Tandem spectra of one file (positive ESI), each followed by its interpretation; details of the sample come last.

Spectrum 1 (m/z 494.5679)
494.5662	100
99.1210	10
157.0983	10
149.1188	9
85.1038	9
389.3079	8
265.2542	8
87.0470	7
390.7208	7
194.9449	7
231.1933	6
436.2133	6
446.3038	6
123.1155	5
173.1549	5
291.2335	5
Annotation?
Ion formula probably C34H72N+. This scan alone may not settle the call. RT 476 s.

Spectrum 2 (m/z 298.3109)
298.3098	100 C19H40NO+ precursor
256.2638	93 C16H34NO+ (C3H6 lost)
83.0864	8
102.0910	7 C5H12NO+
242.1069	7
257.2639	6
296.2369	6
214.0947	6
281.0863	6
85.0855	5
219.2043	5
258.2691	5
97.1015	4 C7H13+
223.0156	4
Identity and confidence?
Likely formula C19H39NO ([M+H]+, ion C19H40NO+). Class: Fatty Acyls. This scan alone may not settle the call. Confidence 0.91. RT 477 s.
Ranked candidates for C19H39NO [M+H]+: 0.20 Hexadecanoic acid propylamide, CCCCCCCCCCCCCCCC(=O)NCCC; 0.10 N,N-dimethylheptadecanamide, CCCCCCCCCCCCCCCCC(=O)N(C)C; 0.70 other

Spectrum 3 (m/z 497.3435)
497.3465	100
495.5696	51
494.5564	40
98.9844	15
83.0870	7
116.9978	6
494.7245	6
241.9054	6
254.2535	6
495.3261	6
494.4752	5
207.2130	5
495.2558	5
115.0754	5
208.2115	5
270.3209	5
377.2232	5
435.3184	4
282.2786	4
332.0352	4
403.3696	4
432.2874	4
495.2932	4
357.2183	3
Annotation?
Ion formula probably C28H49O7+. This scan alone may not settle the call. RT 482 s.

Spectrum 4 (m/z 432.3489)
166.0498	100 C8H8NO3+
432.3481	32 C27H46NO3+ precursor
98.9853	11
311.2985	11
119.0700	5 C5H11O3+
178.9990	5
161.0636	5
180.9914	5
197.0077	4
307.2563	4
388.0253	4
409.2945	4
Best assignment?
Likely formula C27H45NO3 ([M+H]+, ion C27H46NO3+). This scan alone may not settle the call. Confidence 0.90. RT 482 s.
Ranked candidates for C27H45NO3 [M+H]+: 0.09 Cc1cc(O)c(N=O)c2c1OC(C)(CCCC(C)CCCC(C)CCCC(C)C)CC2; 0.03 N-Stearoyl phenylalanine, CCCCCCCCCCCCCCCCCC(=O)NC(Cc1ccccc1)C(=O)O; 0.88 other

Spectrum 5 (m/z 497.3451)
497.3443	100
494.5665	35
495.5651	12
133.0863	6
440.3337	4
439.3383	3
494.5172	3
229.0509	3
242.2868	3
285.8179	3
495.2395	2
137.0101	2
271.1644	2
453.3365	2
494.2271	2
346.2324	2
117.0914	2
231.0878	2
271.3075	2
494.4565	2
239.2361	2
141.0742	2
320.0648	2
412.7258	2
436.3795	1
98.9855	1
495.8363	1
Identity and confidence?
Ion formula probably C28H49O7+. This scan alone may not settle the call. RT 484 s.

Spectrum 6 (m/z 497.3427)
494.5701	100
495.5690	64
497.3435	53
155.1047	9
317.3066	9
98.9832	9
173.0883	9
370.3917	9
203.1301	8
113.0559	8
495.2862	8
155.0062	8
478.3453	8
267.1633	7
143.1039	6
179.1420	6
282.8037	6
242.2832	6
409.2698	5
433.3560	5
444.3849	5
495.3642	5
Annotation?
Ion formula probably C26H50NaO7+. Another ion of the same compound would help confirm this. Some main peaks are unassigned, so the spectrum may be mixed. RT 485 s.

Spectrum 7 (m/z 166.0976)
166.0982	100 C8H12N3O+ precursor
124.0871	56 C6H10N3+ (C2H2O lost)
125.0726	8
125.1053	6
149.0663	5
83.0620	4
84.0459	3
107.0620	2
Identity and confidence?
Likely formula C8H11N3O ([M+H]+, ion C8H12N3O+). This scan alone may not settle the call. Confidence 0.88. RT 491 s.

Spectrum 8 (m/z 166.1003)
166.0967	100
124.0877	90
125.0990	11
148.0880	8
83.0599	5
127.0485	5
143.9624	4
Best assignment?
Ion formula probably C8H12N3O+. RT 493 s.

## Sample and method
Organism: Homo sapiens
MS platform: maXis impact HD
Preparation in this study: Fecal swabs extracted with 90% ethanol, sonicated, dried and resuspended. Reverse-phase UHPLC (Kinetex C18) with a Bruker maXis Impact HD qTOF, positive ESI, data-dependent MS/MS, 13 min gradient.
Extract: 90% ethanol-water
Material: stool (fecal swab)
Method: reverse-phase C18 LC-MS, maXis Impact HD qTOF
Title: American Gut Phase 1 - Metabolomics
